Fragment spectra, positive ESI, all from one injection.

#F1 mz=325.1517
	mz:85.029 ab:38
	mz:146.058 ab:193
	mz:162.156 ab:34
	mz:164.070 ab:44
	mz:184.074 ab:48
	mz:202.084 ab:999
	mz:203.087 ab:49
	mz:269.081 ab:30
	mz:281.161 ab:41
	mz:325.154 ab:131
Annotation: Ion C17H22N2NaO3+, likely [M+Na]+ of C17H22N2O3; structure open. Confidence 0.72. RT = 3.2 min.
Peak formulas, by exact mass: 146.058 = C7H9NNaO+ (loss of C10H13NO2); 184.074 = C10H11NNaO+ (loss of C7H11NO2); 202.084 = C10H13NNaO2+ (loss of C7H9NO); 325.154 = precursor

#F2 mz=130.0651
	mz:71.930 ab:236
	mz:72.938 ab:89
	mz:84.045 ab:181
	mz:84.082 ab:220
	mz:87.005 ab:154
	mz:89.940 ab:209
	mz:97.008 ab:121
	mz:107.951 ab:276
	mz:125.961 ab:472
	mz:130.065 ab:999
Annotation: Tentative composition C9H8N+. Much of the strong signal is not assigned to this ion. RT = 3.2 min

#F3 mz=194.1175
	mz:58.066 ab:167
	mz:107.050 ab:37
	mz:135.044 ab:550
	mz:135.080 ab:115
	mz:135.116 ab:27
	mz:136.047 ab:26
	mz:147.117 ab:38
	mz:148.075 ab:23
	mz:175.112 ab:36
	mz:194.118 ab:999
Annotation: [M]+ of C11H16NO2; best candidate, uncertain: (4-carboxyphenyl)methyl-trimethylazanium, C[N+](C)(C)Cc1ccc(C(=O)O)cc1. Confidence 0.54. RT = 3.2 min.
Peak formulas, by exact mass: 58.066 = C3H8N+ (loss of C8H8O2); 107.050 = C7H7O+ (loss of C4H9NO); 135.044 = C8H7O2+ (loss of C3H9N); 135.080 = C9H11O+ (loss of C2H5NO); 148.075 = C9H10NO+ (loss of C2H6O); 194.118 = precursor
Structure candidates for C11H16NO2 [M]+, most likely first: 54% (4-carboxyphenyl)methyl-trimethylazanium, C[N+](C)(C)Cc1ccc(C(=O)O)cc1; 6% (3-carboxyphenyl)methyl-trimethylazanium, C[N+](C)(C)Cc1cccc(C(=O)O)c1; 40% not listed

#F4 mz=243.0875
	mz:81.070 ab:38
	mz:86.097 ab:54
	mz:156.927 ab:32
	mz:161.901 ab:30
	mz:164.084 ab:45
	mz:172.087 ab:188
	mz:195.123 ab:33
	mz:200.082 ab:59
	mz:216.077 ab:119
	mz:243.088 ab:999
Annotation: [M+H]+ of C12H10N4O2; best candidate, uncertain: lumichrome, Cc1cc2nc3[nH]c(=O)[nH]c(=O)c3nc2cc1C. Class: Pteridines and derivatives. Confidence 0.62. RT = 3.2 min.
Peak formulas, by exact mass: 172.087 = C10H10N3+ (loss of C2HNO2); 200.082 = C11H10N3O+ (loss of HNCO); 216.077 = C11H10N3O2+ (loss of HCN); 243.088 = precursor
Structure candidates for C12H10N4O2 [M+H]+, most likely first: 62% lumichrome, Cc1cc2nc3[nH]c(=O)[nH]c(=O)c3nc2cc1C; 4% 9,10-dimethylbenzo[g]pteridine-2,4-dione, Cc1cccc2nc3c(=O)[nH]c(=O)nc-3n(C)c12; 34% not listed

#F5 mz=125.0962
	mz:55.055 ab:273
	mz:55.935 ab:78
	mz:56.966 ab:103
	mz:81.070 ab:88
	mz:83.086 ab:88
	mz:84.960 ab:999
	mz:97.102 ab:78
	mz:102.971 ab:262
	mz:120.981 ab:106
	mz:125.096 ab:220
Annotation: Ion C8H13O+, likely [M+H]+ of C8H12O; structure open. Much of the strong signal is not assigned to this ion. RT = 3.2 min

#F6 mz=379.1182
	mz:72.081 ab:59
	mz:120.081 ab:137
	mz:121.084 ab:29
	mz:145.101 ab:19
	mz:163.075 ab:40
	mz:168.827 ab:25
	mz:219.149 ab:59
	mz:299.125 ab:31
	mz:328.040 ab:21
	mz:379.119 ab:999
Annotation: Small ions: 120.081 C8H10N+, 72.081 C4H10N+. RT = 3.2 min

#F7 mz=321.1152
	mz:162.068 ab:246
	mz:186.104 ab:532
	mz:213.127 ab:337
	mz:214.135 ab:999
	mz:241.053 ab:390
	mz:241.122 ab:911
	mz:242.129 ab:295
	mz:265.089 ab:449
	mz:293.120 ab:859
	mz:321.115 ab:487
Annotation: Precursor loses CO to 293.120. Tentative formulas, best first: C17H21O4S+ (score 0.56, explains 65%). If C17H21O4S+: assigned ions: 293.120 C16H21O3S+, 241.122 C16H17O2+, 241.053 C11H13O4S+, 213.127 C15H17O+. RT = 3.2 min

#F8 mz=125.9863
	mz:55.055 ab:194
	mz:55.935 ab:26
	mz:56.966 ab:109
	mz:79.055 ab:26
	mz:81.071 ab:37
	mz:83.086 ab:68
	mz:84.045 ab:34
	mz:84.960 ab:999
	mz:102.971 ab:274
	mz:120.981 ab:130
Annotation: Reads as inorganic or metal-containing ion. This scan alone may not settle the call. Confidence 0.75. RT = 3.3 min

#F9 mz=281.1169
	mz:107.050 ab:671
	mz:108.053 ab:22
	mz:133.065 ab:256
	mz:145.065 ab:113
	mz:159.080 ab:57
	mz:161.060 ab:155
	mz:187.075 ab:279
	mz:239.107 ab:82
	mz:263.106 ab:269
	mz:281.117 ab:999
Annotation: The ion is C18H17O3+. Confidence 1.00. RT = 3.3 min.
Peak formulas, by exact mass: 107.050 = C7H7O+ (loss of C11H10O2); 133.065 = C9H9O+ (loss of C9H8O2); 145.065 = C10H9O+ (loss of C8H8O2); 159.080 = C11H11O+ (loss of C7H6O2); 161.060 = C10H9O2+ (loss of C8H8O); 187.075 = C12H11O2+ (loss of C6H6O); 239.107 = C16H15O2+ (loss of C2H2O); 281.117 = precursor
Structure candidates, most likely first: 24% Enterolactone, O=C1OCC(Cc2cccc(O)c2)C1Cc1cccc(O)c1 as [M+H-H2O]+; 9% O=CC(=Cc1ccc(O)cc1)CC=Cc1ccc(O)cc1 as [M+H]+; 67% not listed

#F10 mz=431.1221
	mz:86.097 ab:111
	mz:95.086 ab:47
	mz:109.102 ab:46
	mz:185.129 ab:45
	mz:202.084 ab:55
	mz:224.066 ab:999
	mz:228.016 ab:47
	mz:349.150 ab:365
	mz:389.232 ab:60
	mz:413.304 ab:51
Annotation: Small ions: 86.097 C5H12N+. Tentative formulas, best first: C16H23N4O8S+ (score 0.12, explains 82%). RT = 3.3 min

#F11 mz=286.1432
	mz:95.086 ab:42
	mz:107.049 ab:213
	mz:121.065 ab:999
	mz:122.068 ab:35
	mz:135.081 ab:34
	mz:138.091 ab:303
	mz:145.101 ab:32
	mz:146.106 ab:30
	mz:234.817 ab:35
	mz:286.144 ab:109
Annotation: [M+H]+ of C17H19NO3, probably 3-(4-hydroxyphenyl)-N-[2-(4-hydroxyphenyl)ethyl]propanamide, O=C(CCc1ccc(O)cc1)NCCc1ccc(O)cc1. Class: Phenols. Confidence 0.72. RT = 3.3 min.
Peak formulas, by exact mass: 95.086 = C7H11+ (loss of C10H9NO3); 107.049 = C7H7O+ hydroxybenzyl; 121.065 = C8H9O+ (piece *CCc1ccc(O)cc1); 138.091 = C8H12NO+ (piece *NCCc1ccc(O)cc1); 286.144 = precursor
Structure candidates for C17H19NO3 [M+H]+, most likely first: 72% 3-(4-hydroxyphenyl)-N-[2-(4-hydroxyphenyl)ethyl]propanamide, O=C(CCc1ccc(O)cc1)NCCc1ccc(O)cc1; 28% not listed

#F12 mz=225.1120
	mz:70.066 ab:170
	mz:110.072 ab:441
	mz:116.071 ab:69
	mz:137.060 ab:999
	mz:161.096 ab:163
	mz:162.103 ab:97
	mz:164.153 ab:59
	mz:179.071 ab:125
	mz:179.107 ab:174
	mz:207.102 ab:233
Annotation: Precursor loses H2O to 207.102, CH2O2 to 179.107, C2H6O to 179.071, CH2O2 + H2O to 161.096. Small ions: 162.103 C9H12N3+, 116.071 C5H10NO2+, 110.072 C5H8N3+, 70.066 C4H8N+. RT = 3.3 min

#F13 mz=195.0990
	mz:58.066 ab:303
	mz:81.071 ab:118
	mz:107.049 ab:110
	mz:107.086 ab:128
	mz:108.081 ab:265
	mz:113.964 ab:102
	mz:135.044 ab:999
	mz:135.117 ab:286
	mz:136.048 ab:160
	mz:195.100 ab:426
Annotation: Tentative composition C7H11N6O+. Possibly formed in the source. RT = 3.3 min

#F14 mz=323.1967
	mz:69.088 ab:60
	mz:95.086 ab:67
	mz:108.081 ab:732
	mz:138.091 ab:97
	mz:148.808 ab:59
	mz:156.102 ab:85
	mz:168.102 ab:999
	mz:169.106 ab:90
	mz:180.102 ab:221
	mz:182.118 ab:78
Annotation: Tentative composition C17H27N2O4+. Confidence 0.64. RT = 3.4 min.
Peak formulas, by exact mass: 95.086 = C7H11+; 108.081 = C7H10N+; 138.091 = C8H12NO+ (loss of C9H15NO3); 156.102 = C8H14NO2+ (loss of C9H13NO2); 168.102 = C9H14NO2+ (loss of C8H13NO2); 180.102 = C10H14NO2+ (loss of C7H13NO2); 182.118 = C10H16NO2+ (loss of C7H11NO2)

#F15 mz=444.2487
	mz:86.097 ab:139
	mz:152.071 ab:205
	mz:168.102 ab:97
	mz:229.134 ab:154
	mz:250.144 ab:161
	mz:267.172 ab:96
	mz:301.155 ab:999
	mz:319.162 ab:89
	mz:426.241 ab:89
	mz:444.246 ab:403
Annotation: Tentative composition C24H34N3O5+. Confidence 0.78. RT = 3.4 min.
Peak formulas, by exact mass: 86.097 = C5H12N+; 152.071 = C8H10NO2+; 168.102 = C9H14NO2+; 229.134 = C14H17N2O+; 250.144 = C14H20NO3+ (loss of C10H14N2O2); 267.172 = C14H23N2O3+ (loss of C10H11NO2); 301.155 = C17H21N2O3+ (loss of C7H13NO2); 426.241 = C24H32N3O4+ (loss of H2O); 444.246 = precursor

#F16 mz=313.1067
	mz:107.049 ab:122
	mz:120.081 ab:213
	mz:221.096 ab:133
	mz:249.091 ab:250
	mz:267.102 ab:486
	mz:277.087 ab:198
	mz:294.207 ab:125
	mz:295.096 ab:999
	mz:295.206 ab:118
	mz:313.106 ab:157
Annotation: Precursor loses H2O to 295.096, 2 H2O to 277.087, CH2O2 to 267.102, CH2O2 + H2O to 249.091. Tentative formulas, best first: C18H17O5+ (score 0.97, explains 60%). Top candidate: [M+H]+ of C18H16O5. If C18H17O5+: fragment formulas: 295.096 C18H15O4+, 277.087 C18H13O3+, 267.102 C17H15O3+, 249.091 C17H13O2+, 221.096 C16H13O+, 107.049 C7H7O+. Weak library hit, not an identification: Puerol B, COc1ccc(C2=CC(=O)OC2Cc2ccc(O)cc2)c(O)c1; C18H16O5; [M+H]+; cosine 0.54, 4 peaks. RT = 3.4 min

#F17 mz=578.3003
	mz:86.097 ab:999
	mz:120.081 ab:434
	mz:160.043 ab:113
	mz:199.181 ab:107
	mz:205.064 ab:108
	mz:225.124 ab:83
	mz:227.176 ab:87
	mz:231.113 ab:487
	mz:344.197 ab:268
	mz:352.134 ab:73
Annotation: Tentative composition C28H44N5O6S+. Confidence 0.65. RT = 3.4 min.
Peak formulas, by exact mass: 86.097 = C5H12N+; 120.081 = C8H10N+; 160.043 = C6H10NO2S+; 199.181 = C11H23N2O+; 205.064 = C7H13N2O3S+; 225.124 = C11H17N2O3+; 227.176 = C12H23N2O2+; 231.113 = C13H15N2O2+; 352.134 = C16H22N3O4S+

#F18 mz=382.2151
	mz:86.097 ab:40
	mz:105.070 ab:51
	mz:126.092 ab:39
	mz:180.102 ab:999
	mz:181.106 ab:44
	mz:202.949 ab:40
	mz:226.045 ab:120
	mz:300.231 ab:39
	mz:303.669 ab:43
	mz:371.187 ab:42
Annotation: Small ions: 105.070 C8H9+. Tentative formulas, best first: C20H33NO4P+ (score 0.17, explains 54%). RT = 3.4 min

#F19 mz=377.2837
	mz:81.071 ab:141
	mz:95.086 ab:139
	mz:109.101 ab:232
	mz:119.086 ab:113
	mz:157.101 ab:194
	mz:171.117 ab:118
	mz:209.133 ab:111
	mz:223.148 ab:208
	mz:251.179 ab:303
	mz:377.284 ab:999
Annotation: Ion C27H37O+, likely [M+H-2H2O]+ of C27H40O3; structure open. Class: Steroids and steroid derivatives. Confidence 0.71. RT = 3.4 min.
Peak formulas, by exact mass: 81.071 = C6H9+; 95.086 = C7H11+; 109.101 = C8H13+; 119.086 = C9H11+; 157.101 = C12H13+; 171.117 = C13H15+; 209.133 = C16H17+ (loss of C11H20O); 223.148 = C17H19+ (loss of C10H18O); 377.284 = precursor
Structure candidates for C27H40O3 [M+H-2H2O]+, most likely first: 37% Calcipotriol, C=C1C(=CC=C2CCCC3(C)C2CCC3C(C)C=CC(O)C2CC2)CC(O)CC1O; 16% CC(C=CC(O)C1CC1)C1CCC2C3=CC=C4CC(O)CC(O)C4(C)C3CCC21C; 47% not listed

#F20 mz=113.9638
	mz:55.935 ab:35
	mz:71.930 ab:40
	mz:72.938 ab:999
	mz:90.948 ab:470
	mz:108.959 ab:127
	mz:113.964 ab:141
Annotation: Probably not a sample metabolite as such: iron adduct ion, FeC2H4NO+. Confidence 0.97. RT = 3.4 min

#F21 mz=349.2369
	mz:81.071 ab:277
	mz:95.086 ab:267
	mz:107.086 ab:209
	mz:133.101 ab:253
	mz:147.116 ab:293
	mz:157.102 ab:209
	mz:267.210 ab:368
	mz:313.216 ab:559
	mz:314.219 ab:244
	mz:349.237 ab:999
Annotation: Ion C21H33O4+, likely [M+H]+ of C21H32O4; structure open. Confidence 0.82. RT = 3.4 min.
Peak formulas, by exact mass: 81.071 = C6H9+; 95.086 = C7H11+; 107.086 = C8H11+; 133.101 = C10H13+; 147.116 = C11H15+; 157.102 = C12H13+ (loss of C9H20O4); 267.210 = C20H27+ (loss of CH6O4); 313.216 = C21H29O2+ (loss of 2 H2O); 349.237 = precursor
Structure candidates for C21H32O4 [M+H]+, most likely first: 18% Alfadolone, CC12CC(=O)C3C(CCC4CC(O)CCC43C)C1CCC2C(=O)CO; 5% CC1(O)OC2OC3CC24C(CCC14)C1CCC2CC(O)CCC2(C)C31; 5% CC1CC2C3CCC4CC(O)CCC4(C)C3C(=O)CC2(C)C1C(=O)O; 5% CC(=O)C1(O)CCC2C3CCC4CC(O)CCC4(C)C3C(=O)CC21C; 4% CC12CC(=O)C3C(CCC4CC(O)CCC43C)C1CCC2CC(=O)O; 63% not listed

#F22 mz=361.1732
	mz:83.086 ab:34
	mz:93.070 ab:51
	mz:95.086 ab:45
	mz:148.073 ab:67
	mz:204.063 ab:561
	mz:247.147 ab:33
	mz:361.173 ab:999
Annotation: Tentative composition C17H26N2NaO5+. This scan alone may not settle the call. Confidence 0.70. RT = 3.5 min.
Peak formulas, by exact mass: 83.086 = C6H11+; 93.070 = C7H9+; 95.086 = C7H11+; 148.073 = C7H11NNaO+; 204.063 = C9H11NNaO3+ (loss of C8H15NO2); 361.173 = precursor

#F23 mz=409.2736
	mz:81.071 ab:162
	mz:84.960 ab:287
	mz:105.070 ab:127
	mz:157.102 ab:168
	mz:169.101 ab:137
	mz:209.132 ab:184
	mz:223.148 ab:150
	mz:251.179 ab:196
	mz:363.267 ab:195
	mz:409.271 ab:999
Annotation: Small ions: 157.102 C12H13+, 105.070 C8H9+, 81.071 C6H9+. RT = 3.5 min

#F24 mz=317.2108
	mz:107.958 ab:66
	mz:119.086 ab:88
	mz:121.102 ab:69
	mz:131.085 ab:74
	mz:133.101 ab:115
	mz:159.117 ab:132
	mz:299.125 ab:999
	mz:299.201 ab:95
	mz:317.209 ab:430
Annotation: Tentative composition C20H29O3+. RT = 3.5 min

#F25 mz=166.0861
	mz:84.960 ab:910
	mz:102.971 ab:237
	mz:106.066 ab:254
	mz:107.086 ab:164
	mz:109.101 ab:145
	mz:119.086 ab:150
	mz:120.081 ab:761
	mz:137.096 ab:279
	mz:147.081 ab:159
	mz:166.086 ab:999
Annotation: Ion C9H12NO2+, likely [M+H]+ of C9H11NO2; structure open. RT = 3.5 min

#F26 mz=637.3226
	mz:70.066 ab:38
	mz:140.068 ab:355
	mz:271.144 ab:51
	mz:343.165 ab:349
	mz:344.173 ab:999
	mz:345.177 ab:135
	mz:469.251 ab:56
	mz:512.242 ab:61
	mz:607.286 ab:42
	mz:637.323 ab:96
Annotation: Ion C34H45N4O8+, likely [2M+H]+ of C17H22N2O4; structure open. Another ion of the same compound would help confirm this. Confidence 0.77. RT = 3.6 min.
Peak formulas, by exact mass: 271.144 = C16H19N2O2+; 343.165 = C19H23N2O4+; 344.173 = C19H24N2O4+•; 637.323 = precursor

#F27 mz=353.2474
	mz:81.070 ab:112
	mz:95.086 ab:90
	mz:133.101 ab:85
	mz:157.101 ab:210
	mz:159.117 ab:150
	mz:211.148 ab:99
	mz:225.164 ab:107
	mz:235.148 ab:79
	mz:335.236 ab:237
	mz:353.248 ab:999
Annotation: The ion is C24H33O2+. Class: Steroids and steroid derivatives. Possibly formed in the source. Confidence 0.99. RT = 3.6 min.
Peak formulas, by exact mass: 81.070 = C6H9+; 95.086 = C7H11+; 133.101 = C10H13+; 157.101 = C12H13+ (loss of C12H20O2); 159.117 = C12H15+ (loss of C12H18O2); 211.148 = C16H19+ (loss of C8H14O2); 225.164 = C17H21+ (loss of C7H12O2); 235.148 = C18H19+ (loss of C6H14O2); 353.248 = precursor

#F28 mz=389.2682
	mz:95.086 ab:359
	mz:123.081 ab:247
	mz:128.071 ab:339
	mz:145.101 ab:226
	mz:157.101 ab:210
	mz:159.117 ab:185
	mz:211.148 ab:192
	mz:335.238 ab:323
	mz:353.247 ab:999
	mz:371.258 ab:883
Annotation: Likely CC(CCC(=O)O)C1CCC2C3C(O)C(O)C4CC(O)CCC4(C)C3CC(O)C12C or a close isomer (C24H40O6, [M+H-2H2O]+). Class: Steroids and steroid derivatives. Confidence 0.83. RT = 3.6 min.
Peak formulas, by exact mass: 95.086 = C7H11+; 123.081 = C8H11O+; 145.101 = C11H13+; 157.101 = C12H13+; 159.117 = C12H15+; 211.148 = C16H19+ (loss of C8H18O4); 335.238 = C24H31O+ (loss of 3 H2O); 353.247 = C24H33O2+ (loss of 2 H2O); 371.258 = C24H35O3+ (loss of H2O)
Structure candidates, most likely first: 11% 3beta,7alpha,12alpha-Trihydroxychol-5-en-24-oic Acid, CC(CCC(=O)O)C1CCC2C3C(O)C=C4CC(O)CCC4(C)C3CC(O)C12C as [M+H-H2O]+; 5% CC(CCC(=O)O)C1CCC2C3C(O)C(O)C4CC(O)CCC4(C)C3CC(O)C12C as [M+H-2H2O]+; 4% CC(CCC(=O)O)C1CCC2C3C(=O)C(O)C4CC(O)CCC4(C)C3CCC12C as [M+H-H2O]+; 80% not listed

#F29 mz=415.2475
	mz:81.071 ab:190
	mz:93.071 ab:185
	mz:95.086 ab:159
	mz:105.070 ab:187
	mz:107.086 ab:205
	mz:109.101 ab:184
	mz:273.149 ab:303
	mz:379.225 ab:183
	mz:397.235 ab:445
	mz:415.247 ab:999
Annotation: The ion is C25H35O5+. Confidence 0.98. RT = 3.7 min.
Peak formulas, by exact mass: 81.071 = C6H9+; 93.071 = C7H9+; 95.086 = C7H11+; 105.070 = C8H9+; 107.086 = C8H11+; 109.101 = C8H13+; 273.149 = C17H21O3+ (loss of C8H14O2); 415.247 = precursor

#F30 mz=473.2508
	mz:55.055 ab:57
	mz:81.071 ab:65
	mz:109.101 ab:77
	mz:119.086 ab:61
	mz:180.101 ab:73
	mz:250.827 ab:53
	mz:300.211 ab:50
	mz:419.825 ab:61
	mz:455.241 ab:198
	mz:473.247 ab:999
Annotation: Precursor loses H2O to 455.241. Small ions: 119.086 C9H11+, 109.101 C8H13+. RT = 3.7 min

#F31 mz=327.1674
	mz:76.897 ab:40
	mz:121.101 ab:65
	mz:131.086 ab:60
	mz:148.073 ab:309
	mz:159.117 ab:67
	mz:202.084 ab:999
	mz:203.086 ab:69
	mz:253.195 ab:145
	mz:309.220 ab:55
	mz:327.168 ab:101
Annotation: Tentative composition C17H24N2NaO3+. Confidence 0.69. RT = 3.7 min.
Peak formulas, by exact mass: 121.101 = C9H13+; 131.086 = C10H11+ (loss of C7H13N2NaO3); 148.073 = C7H11NNaO+ (loss of C10H13NO2); 159.117 = C12H15+ (loss of C5H9N2NaO3); 202.084 = C10H13NNaO2+ (loss of C7H11NO); 327.168 = precursor

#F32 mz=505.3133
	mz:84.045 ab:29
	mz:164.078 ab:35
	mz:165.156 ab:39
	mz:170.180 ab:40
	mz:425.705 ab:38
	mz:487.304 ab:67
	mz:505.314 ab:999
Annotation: Tentative composition C27H46NaO7+. This scan alone may not settle the call. RT = 3.7 min

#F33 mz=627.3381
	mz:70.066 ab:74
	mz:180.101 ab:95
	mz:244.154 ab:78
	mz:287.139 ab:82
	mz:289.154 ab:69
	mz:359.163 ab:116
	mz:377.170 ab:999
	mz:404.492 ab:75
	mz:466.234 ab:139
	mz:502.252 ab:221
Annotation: Tentative composition C33H47N4O8+. The call may need more than this one scan. Confidence 0.70. RT = 3.7 min.
Peak formulas, by exact mass: 70.066 = C4H8N+; 180.101 = C10H14NO2+; 244.154 = C12H22NO4+; 287.139 = C16H19N2O3+; 289.154 = C16H21N2O3+; 359.163 = C22H21N3O2+•; 377.170 = C19H25N2O6+; 466.234 = C26H32N3O5+ (loss of C7H15NO3)

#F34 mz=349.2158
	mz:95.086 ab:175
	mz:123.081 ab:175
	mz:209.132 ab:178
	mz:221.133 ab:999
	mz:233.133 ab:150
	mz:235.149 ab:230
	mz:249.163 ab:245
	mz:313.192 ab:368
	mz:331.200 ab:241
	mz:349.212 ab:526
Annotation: Small ions: 123.081 C8H11O+, 95.086 C7H11+. RT = 3.7 min

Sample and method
Species: Rattus norvegicus
Instrument: Q Exactive
Preparation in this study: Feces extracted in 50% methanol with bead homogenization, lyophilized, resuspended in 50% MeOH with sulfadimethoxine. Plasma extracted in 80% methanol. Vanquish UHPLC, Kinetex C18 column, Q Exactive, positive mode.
Treatment: prebiotic diet (GOS and polydextrose)
Time: time point 4
Method: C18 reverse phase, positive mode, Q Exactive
Latitude and longitude as deposited: 42.06 N, 87.67 W
Strain: Sprague Dawley
Extract: methanol-water methanol-water (1:1)
Material: feces
Sleep: ad libitum
Dataset: ONR Primary - Stool and Plasma
